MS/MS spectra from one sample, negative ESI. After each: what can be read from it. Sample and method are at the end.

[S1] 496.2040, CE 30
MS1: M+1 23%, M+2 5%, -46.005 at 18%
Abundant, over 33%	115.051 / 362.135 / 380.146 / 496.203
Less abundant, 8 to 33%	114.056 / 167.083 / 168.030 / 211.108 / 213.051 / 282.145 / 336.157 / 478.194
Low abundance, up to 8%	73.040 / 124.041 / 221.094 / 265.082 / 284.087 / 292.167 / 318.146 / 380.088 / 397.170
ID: Reads as metal adduct ion. Estimated probability 0.54. It comes off at 3.1 min.

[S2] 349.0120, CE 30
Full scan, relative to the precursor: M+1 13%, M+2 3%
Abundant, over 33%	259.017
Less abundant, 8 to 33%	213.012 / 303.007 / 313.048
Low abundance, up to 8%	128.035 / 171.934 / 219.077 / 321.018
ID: Reads as iron adduct ion (FeC13H13N2O6-). Estimated probability 0.55. It comes off at 3.1 min.

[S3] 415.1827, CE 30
Abundant, over 33%	271.108 [C15H15N2O3-] / 289.119 [C15H17N2O4-]
Less abundant, 8 to 33%	79.957 / 80.965 / 130.051 [C5H8NO3-] / 380.145 [C17H22N3O7-] / 397.172 [C17H25N4O7-]
Low abundance, up to 8%	113.035 [C4H5N2O2-] / 131.046 [C4H7N2O3-] / 227.082 [C13H11N2O2-] / 228.087 [C10H14NO5-] / 272.112 / 290.122 / 335.123 [C16H19N2O6-] / 336.155 [C16H22N3O5-]
ID: Ion C17H27N4O8-, likely [M-H]- of C17H28N4O8; structure open. Estimated probability 0.82. The spectrum may be mixed. It comes off at 3.1 min.

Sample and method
Organism: Mus musculus
Instrument: Thermo Orbitrap Exploris 120
This injection: extract: 80% methanol-water; time: 8 weeks; material: ileal contents; dose: 24 mg/kg; strain: C57BL/6J; treatment: sodium fluoride (gavage)
Study: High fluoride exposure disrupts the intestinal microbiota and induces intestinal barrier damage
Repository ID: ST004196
